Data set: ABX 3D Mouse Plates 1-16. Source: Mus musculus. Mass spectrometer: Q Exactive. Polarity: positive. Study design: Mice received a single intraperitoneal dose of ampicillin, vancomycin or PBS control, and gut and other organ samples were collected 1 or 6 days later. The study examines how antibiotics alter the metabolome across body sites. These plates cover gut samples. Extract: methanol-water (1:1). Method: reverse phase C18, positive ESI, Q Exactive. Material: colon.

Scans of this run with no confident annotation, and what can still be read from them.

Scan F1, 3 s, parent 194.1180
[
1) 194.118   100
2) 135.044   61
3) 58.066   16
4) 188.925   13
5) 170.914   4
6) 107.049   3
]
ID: Tentatively (4-carboxyphenyl)methyl-trimethylazanium, C[N+](C)(C)Cc1ccc(C(=O)O)cc1 or a related isomer (C11H16NO2, [M]+). Class: Benzene and substituted derivatives.
Annotated peaks: 58.066: C3H8N+ (loss of C8H8O2); 107.049: C7H7O+ (loss of C4H9NO); 135.044: C8H7O2+ (loss of C3H9N); 194.118: C11H16NO2+ (precursor)
Ranked candidates for C11H16NO2 [M]+: 39% (4-carboxyphenyl)methyl-trimethylazanium, C[N+](C)(C)Cc1ccc(C(=O)O)cc1; 3% (3-carboxyphenyl)methyl-trimethylazanium, C[N+](C)(C)Cc1cccc(C(=O)O)c1; 58% not listed

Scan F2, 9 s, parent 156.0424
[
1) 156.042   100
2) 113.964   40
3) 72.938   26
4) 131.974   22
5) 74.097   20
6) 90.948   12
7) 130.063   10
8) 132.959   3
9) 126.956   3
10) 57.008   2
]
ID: Reads as inorganic or metal-containing ion. A better scan would help confirm this.

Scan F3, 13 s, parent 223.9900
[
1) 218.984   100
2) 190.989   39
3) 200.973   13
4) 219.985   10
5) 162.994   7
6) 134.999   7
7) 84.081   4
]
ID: Reads as metal adduct ion.

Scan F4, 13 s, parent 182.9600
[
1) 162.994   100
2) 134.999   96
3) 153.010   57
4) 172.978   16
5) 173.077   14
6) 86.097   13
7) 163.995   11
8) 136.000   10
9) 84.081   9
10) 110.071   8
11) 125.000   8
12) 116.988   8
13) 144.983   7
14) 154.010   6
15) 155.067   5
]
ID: Not annotated.

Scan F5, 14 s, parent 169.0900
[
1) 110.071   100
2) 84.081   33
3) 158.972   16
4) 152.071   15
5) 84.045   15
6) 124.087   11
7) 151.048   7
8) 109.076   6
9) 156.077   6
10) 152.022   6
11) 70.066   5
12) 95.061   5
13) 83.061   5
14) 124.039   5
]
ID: Not annotated.

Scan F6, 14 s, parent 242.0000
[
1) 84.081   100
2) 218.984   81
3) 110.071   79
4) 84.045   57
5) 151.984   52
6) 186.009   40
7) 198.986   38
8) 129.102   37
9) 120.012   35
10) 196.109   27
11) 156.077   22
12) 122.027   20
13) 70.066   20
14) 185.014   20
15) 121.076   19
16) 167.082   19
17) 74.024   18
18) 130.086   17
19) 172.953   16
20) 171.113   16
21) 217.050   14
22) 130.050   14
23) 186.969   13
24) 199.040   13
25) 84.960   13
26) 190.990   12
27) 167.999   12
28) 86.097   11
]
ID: Reads as inorganic or metal-containing ion. A better scan would help confirm this.

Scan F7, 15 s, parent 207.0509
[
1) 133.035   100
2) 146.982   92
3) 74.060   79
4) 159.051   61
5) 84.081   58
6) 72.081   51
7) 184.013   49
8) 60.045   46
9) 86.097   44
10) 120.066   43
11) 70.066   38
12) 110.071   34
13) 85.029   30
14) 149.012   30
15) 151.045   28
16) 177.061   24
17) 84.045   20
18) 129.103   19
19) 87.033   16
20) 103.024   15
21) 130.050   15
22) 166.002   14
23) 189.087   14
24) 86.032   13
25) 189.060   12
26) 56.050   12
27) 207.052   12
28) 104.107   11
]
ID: Fragments with one fitting formula: 130.050 C5H8NO3+, 110.071 C5H8N3+, 85.029 C4H5O2+, 84.045 C4H6NO+, 60.045 C2H6NO+, 56.050 C3H6N+.

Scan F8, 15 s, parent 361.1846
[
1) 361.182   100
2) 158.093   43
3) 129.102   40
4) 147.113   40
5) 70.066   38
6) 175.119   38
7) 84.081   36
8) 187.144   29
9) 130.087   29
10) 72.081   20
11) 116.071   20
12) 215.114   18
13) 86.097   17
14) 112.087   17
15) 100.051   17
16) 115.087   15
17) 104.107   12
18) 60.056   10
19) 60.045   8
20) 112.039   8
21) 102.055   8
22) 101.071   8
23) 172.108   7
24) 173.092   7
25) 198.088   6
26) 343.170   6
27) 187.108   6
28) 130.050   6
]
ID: Ion C13H25N6O6+, likely [M+H]+ of C13H24N6O6; structure open. A better scan would help confirm this.
Annotated peaks: 60.045: C2H6NO+; 70.066: C4H8N+; 72.081: C4H10N+; 84.081: C5H10N+; 86.097: C5H12N+; 100.051: C3H6N3O+; 101.071: C4H9N2O+; 102.055: C4H8NO2+; 104.107: C5H14NO+; 112.039: C5H6NO2+; 112.087: C5H10N3+; 115.087: C5H11N2O+; 116.071: C5H10NO2+; 129.102: C6H13N2O+; 130.050: C5H8NO3+; 130.087: C6H12NO2+; 147.113: C6H15N2O2+; 158.093: C6H12N3O2+; 172.108: C7H14N3O2+ (loss of C6H11N3O4); 173.092: C7H13N2O3+ (loss of C6H12N4O3); 175.119: C6H15N4O2+ (loss of C7H10N2O4); 187.108: C8H15N2O3+ (loss of C5H10N4O3); 187.144: C9H19N2O2+ (loss of C4H6N4O4); 198.088: C8H12N3O3+ (loss of C5H13N3O3); 215.114: C8H15N4O3+ (loss of C5H10N2O3); 361.182: C13H25N6O6+ (precursor)
